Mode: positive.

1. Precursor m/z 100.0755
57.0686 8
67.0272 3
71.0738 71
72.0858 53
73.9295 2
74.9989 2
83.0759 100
Best ion formula, uncertain: C5H10NO+. Some main peaks are unassigned, so the spectrum may be mixed. RT = 8.7 min

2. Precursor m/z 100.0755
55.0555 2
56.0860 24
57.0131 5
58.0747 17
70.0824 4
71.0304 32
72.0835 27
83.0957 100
Composition C5H10NO+; not identified further. A better scan would help confirm this. Some main peaks are unassigned, so the spectrum may be mixed. RT = 8.7 min

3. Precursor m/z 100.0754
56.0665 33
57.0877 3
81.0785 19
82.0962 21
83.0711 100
Best ion formula, uncertain: C5H10NO+. Some main peaks are unassigned, so the spectrum may be mixed. RT = 8.6 min

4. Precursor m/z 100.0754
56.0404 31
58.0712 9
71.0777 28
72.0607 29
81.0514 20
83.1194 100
Best ion formula, uncertain: C5H10NO+. Some main peaks are unassigned, so the spectrum may be mixed. RT = 8.7 min

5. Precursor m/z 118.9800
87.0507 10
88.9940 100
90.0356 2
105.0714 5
Likely inorganic or metal-containing ion. A better scan would help confirm this. RT = 8.6 min

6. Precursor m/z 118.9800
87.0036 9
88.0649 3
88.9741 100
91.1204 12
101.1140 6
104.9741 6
Likely inorganic or metal-containing ion. A better scan would help confirm this. RT = 8.7 min

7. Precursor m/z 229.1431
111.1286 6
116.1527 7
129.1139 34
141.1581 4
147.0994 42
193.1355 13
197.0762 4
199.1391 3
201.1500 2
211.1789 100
Best ion formula, uncertain: C12H21O4+. A better scan would help confirm this. Some main peaks are unassigned, so the spectrum may be mixed. RT = 8.7 min

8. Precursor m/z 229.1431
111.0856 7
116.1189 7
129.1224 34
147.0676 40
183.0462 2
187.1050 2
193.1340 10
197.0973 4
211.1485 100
Composition C12H21O4+; not identified further. A better scan would help confirm this. Some main peaks are unassigned, so the spectrum may be mixed. RT = 8.7 min

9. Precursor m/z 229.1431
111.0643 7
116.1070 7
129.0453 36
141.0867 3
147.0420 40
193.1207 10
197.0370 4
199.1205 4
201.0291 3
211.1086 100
Best ion formula, uncertain: C12H21O4+. A better scan would help confirm this. Some main peaks are unassigned, so the spectrum may be mixed. RT = 8.7 min

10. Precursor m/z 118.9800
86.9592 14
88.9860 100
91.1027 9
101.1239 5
Likely inorganic or metal-containing ion. A better scan would help confirm this. RT = 8.7 min

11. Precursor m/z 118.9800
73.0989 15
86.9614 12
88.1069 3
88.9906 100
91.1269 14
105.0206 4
Likely inorganic or metal-containing ion. A better scan would help confirm this. RT = 8.7 min

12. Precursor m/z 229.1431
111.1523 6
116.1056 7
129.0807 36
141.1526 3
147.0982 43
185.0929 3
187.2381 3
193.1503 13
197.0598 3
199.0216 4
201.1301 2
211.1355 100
Best ion formula, uncertain: C12H21O4+. A better scan would help confirm this. RT = 8.7 min

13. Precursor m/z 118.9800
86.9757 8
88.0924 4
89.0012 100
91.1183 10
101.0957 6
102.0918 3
Likely inorganic or metal-containing ion. A better scan would help confirm this. RT = 8.7 min

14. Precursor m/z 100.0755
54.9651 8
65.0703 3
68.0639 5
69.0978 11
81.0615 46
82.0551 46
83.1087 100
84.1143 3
Best ion formula, uncertain: C5H10NO+. Some main peaks are unassigned, so the spectrum may be mixed. RT = 8.7 min

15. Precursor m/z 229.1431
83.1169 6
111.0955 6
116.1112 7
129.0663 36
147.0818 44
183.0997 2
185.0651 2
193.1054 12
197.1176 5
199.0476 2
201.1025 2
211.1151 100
Best ion formula, uncertain: C12H21O4+. A better scan would help confirm this. Some main peaks are unassigned, so the spectrum may be mixed. RT = 8.7 min

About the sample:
Sample origin: Homo sapiens
Acquired on: LTQ Orbitrap Velos (Thermo Scientific)
This injection: material: maternal plasma
Study: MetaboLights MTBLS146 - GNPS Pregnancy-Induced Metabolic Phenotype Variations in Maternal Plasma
